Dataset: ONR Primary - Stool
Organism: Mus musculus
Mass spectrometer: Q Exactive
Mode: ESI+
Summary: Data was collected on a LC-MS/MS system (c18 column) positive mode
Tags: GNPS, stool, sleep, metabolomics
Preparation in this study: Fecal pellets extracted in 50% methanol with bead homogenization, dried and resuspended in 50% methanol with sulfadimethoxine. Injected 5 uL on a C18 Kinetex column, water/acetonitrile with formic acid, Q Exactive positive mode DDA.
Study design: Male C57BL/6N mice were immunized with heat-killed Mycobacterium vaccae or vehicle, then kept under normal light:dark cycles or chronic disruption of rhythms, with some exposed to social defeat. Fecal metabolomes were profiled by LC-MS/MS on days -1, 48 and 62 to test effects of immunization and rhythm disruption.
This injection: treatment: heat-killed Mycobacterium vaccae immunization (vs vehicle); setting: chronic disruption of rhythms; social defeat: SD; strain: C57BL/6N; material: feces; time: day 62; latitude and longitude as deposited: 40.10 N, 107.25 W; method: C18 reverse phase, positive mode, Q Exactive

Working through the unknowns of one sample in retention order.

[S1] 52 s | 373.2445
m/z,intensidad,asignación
54.0516,5,
86.0965,100,C5H12N+
129.1024,9,C6H13N2O+
130.0498,13,C5H8NO3+
130.0867,7,C6H12NO2+
147.0766,53,C5H11N2O3+
199.1802,9,C11H23N2O+ loss of C6H10N2O4
Assignment: Tentatively Ile-Ile-Gln, CCC(C)C(N)C(=O)NC(C(=O)NC(CCC(N)=O)C(=O)O)C(C)CC or a related isomer (C17H32N4O5, [M+H]+). Confidence 0.52.
Structure candidates for C17H32N4O5 [M+H]+, most likely first: Ile-Ile-Gln, CCC(C)C(N)C(=O)NC(C(=O)NC(CCC(N)=O)C(=O)O)C(C)CC 0.11; Ile-Leu-Gln, CCC(C)C(N)C(=O)NC(CC(C)C)C(=O)NC(CCC(N)=O)C(=O)O 0.04; Leu-Leu-Gln, CC(C)CC(N)C(=O)NC(CC(C)C)C(=O)NC(CCC(N)=O)C(=O)O 0.03; something else 0.82

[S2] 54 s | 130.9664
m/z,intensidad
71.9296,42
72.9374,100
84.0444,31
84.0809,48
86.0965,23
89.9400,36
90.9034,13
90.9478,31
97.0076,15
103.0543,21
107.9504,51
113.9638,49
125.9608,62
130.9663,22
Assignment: Likely inorganic or metal-containing ion. Confidence 0.80.

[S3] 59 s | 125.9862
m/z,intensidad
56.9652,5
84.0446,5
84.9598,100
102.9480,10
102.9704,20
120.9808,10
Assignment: Reads as calcium adduct ion (CaC3H4NO2+). Confidence 0.65.

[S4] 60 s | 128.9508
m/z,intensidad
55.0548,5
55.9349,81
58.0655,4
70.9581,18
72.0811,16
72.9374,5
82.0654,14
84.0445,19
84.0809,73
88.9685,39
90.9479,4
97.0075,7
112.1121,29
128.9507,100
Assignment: Likely inorganic or metal-containing ion. Confidence 0.80.

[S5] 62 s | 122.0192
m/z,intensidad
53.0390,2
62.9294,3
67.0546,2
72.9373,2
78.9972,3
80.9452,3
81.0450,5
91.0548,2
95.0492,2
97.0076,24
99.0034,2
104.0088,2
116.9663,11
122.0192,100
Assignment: No confident match or formula.

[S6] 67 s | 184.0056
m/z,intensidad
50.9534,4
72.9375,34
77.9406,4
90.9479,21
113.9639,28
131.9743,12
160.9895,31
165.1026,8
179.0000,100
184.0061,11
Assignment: Likely inorganic or metal-containing ion. Confidence 0.80.

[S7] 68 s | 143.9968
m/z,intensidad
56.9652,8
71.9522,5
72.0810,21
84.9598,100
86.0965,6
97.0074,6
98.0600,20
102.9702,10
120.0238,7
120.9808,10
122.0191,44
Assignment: Likely inorganic or metal-containing ion. A better scan would help confirm this. Confidence 0.78.

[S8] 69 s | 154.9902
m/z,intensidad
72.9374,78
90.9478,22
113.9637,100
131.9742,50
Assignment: Likely inorganic or metal-containing ion. Confidence 0.80.

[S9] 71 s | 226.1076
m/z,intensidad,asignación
67.9647,5,
73.9396,5,
74.8819,6,
84.0445,6,C4H6NO+ loss of C7H10O3
86.0965,29,C5H12N+ loss of C6H4O4
161.1074,10,
180.1017,96,C10H14NO2+ loss of CH2O2
226.1080,100,C11H16NO4+ precursor
Assignment: Tentative composition C11H16NO4+. Class: Carboxylic acids and derivatives. Confidence 0.78.

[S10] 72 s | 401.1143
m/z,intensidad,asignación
88.0218,4,C3H6NS+
99.0553,8,C4H7N2O+
103.0213,5,C4H7OS+ from *CCSC(C)=O
132.0480,4,C5H10NOS+
142.0860,11,C7H12NO2+
159.0586,31,C6H11N2OS+
174.0582,5,C7H12NO2S+ from *CCC(=O)NCCSC(C)=O
175.0537,7,C6H11N2O2S+
184.0962,11,C9H14NO3+
201.0688,6,C8H13N2O2S+
261.1260,6,
303.1367,100,C13H23N2O4S+ from *CC(C)(C)C(O)C(=O)NCCC(=O)NCCSC(C)=O
Assignment: Likely S-acetylphosphopantotheine, CC(=O)SCCNC(=O)CCNC(=O)C(O)C(C)(C)COP(=O)(O)O (C13H25N2O8PS, [M+H]+). Class: Carboxylic acids and derivatives. Confidence 0.70.
Structure candidates for C13H25N2O8PS [M+H]+, most likely first: S-acetylphosphopantotheine, CC(=O)SCCNC(=O)CCNC(=O)C(O)C(C)(C)COP(=O)(O)O 0.70; something else 0.30

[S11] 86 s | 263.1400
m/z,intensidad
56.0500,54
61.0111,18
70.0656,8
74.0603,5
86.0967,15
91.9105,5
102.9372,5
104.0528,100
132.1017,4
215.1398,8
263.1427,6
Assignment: Fragments with one fitting formula: 86.0967 C5H12N+, 74.0603 C3H8NO+, 70.0656 C4H8N+, 56.0500 C3H6N+.

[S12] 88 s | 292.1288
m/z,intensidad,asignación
55.0815,6,
60.0448,12,C2H6NO+
112.0328,6,
115.0507,24,C4H7N2O2+ loss of C10H11NO2
122.8746,7,
132.0798,7,C9H10N+ loss of C5H8N2O4
146.0597,10,C9H8NO+ loss of C5H10N2O3
188.0706,100,C11H10NO2+ loss of C3H8N2O2
205.0968,30,C11H13N2O2+ loss of C3H5NO2
246.1241,8,C13H16N3O2+ loss of CH2O2
292.1286,7,C14H18N3O4+ precursor
Assignment: Likely NC(CO)C(=O)NC(Cc1c[nH]c2ccccc12)C(=O)O or a close isomer (C14H17N3O4, [M+H]+). Class: Carboxylic acids and derivatives. Confidence 0.71.
Structure candidates for C14H17N3O4 [M+H]+, most likely first: NC(CO)C(=O)NC(Cc1c[nH]c2ccccc12)C(=O)O 0.71; something else 0.29

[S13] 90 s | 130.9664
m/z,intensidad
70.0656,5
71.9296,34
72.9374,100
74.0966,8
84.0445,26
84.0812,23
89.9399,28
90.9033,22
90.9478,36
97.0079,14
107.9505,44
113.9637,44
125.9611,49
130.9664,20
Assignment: Likely inorganic or metal-containing ion. Confidence 0.80.

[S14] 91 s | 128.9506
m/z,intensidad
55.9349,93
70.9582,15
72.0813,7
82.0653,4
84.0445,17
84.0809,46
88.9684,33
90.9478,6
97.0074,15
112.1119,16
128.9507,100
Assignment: Likely inorganic or metal-containing ion. Confidence 0.80.

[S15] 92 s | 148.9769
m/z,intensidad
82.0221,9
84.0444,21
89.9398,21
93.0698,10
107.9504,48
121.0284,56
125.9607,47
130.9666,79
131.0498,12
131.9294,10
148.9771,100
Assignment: Likely inorganic or metal-containing ion. Confidence 0.80.

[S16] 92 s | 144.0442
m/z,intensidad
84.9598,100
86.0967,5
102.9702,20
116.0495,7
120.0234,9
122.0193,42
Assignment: Tentative composition C9H6NO+. A better scan would help confirm this. Much of the strong signal is not assigned to this ion.

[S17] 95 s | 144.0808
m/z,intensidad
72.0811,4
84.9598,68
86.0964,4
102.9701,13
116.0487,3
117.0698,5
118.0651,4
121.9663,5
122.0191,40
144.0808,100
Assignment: Tentative composition C10H10N+. Much of the strong signal is not assigned to this ion.

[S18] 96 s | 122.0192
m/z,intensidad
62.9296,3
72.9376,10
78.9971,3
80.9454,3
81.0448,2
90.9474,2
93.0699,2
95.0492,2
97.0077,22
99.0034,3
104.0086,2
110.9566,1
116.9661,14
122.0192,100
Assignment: Precursor loses H2O to 104.0086.

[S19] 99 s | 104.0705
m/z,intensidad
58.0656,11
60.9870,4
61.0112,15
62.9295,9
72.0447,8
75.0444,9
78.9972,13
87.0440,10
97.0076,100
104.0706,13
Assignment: C4H10NO2+; most likely C4H9NO2 as [M+H]+. No structure assigned. Much of the strong signal is not assigned to this ion.

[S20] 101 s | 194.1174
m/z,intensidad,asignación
58.0656,19,C3H8N+ loss of C8H8O2
107.0489,4,C7H7O+ loss of C4H9NO
135.0441,58,C8H7O2+ loss of C3H9N
194.1174,100,C11H16NO2+ precursor
Assignment: Tentatively (4-carboxyphenyl)methyl-trimethylazanium, C[N+](C)(C)Cc1ccc(C(=O)O)cc1 (C11H16NO2, [M]+). Confidence 0.58.
Structure candidates for C11H16NO2 [M]+, most likely first: (4-carboxyphenyl)methyl-trimethylazanium, C[N+](C)(C)Cc1ccc(C(=O)O)cc1 0.58; (3-carboxyphenyl)methyl-trimethylazanium, C[N+](C)(C)Cc1cccc(C(=O)O)c1 0.06; something else 0.36

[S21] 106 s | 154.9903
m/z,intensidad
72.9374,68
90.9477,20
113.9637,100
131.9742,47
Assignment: Likely inorganic or metal-containing ion. Confidence 0.80.

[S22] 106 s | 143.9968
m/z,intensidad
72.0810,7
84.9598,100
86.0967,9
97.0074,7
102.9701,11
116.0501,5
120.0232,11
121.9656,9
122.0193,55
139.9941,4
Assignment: Not annotated.

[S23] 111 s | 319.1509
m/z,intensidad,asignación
129.1014,5,C6H13N2O+ loss of C8H6N4O2
130.0654,5,C9H8N+ loss of C5H11N5O3
132.0444,5,C8H6NO+ loss of C6H13N5O2
188.0708,6,C11H10NO2+ loss of C3H9N5O
231.0765,8,C12H11N2O3+ loss of C2H8N4
233.1385,6,
259.1186,21,C13H15N4O2+ loss of CH4N2O
277.1294,100,C13H17N4O3+ loss of CH2N2
302.1253,60,C14H16N5O3+ loss of NH3
319.1519,65,C14H19N6O3+ precursor
Assignment: Tentative composition C14H19N6O3+. Confidence 0.77.

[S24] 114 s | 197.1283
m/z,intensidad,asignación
84.0446,7,C4H6NO+ loss of C6H11NO
84.0808,31,C5H10N+ loss of C5H7NO2
86.0964,6,C5H12N+ loss of C5H5NO2
130.0865,13,C6H12NO2+ from *CCCCC(N)C(=O)O
134.0963,100,C9H12N+ loss of CH5NO2
197.1284,17,C10H17N2O2+ precursor
Assignment: Likely alpha-Amino-1H-pyrrole-1-hexanoic acid, NC(CCCCn1cccc1)C(=O)O (C10H16N2O2, [M+H]+). Class: Carboxylic acids and derivatives. Confidence 0.71.
Structure candidates for C10H16N2O2 [M+H]+, most likely first: alpha-Amino-1H-pyrrole-1-hexanoic acid, NC(CCCCn1cccc1)C(=O)O 0.71; something else 0.29

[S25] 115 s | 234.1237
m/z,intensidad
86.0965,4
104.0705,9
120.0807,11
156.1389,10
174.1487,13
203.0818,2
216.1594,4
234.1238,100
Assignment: Precursor loses CH5N to 203.0818. Fragments with one fitting formula: 156.1389 C9H18NO+, 120.0807 C8H10N+, 104.0705 C4H10NO2+, 86.0965 C5H12N+.

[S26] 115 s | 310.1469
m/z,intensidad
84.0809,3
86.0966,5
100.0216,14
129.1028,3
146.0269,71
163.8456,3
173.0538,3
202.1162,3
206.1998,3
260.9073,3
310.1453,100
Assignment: Formula candidates: C16H24NO3S+ (score 0.68, explains 56%). Top candidate: [M+H]+ of C16H23NO3S. Assuming C16H24NO3S+: fragments: 146.0269 C5H8NO2S+, 100.0216 C4H6NS+, 86.0966 C5H12N+, 84.0809 C5H10N+.

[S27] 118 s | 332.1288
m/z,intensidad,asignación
56.9946,5,H2NaO2+
84.0446,6,C4H6NO+
84.0808,9,C5H10N+
86.0965,9,C5H12N+
93.9322,6,
130.0868,6,C6H12NO2+
173.1287,24,
288.1398,48,C15H23NNaOS+ loss of CO2
332.1295,100,C16H23NNaO3S+ precursor
Assignment: Tentative composition C16H23NNaO3S+. This ion alone may not settle the call. Confidence 0.73.

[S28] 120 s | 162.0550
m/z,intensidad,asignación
84.9597,10,
105.0700,3,
116.0495,5,C8H6N+ loss of CH2O2
117.0702,2,
119.0855,4,
134.0602,8,C8H8NO+ loss of CO
135.0440,2,C8H7O2+ loss of HCN
139.9821,2,
144.0444,8,C9H6NO+ loss of H2O
162.0550,100,C9H8NO2+ precursor
Assignment: C9H8NO2+; most likely C9H7NO2 as [M+H]+. No structure assigned. Confidence 0.90.

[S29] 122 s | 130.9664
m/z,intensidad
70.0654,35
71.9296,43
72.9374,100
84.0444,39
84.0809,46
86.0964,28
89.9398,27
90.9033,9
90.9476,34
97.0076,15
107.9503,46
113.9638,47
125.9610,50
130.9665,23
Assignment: Reads as iron adduct ion (FeC2H5NO2+). Confidence 0.97.
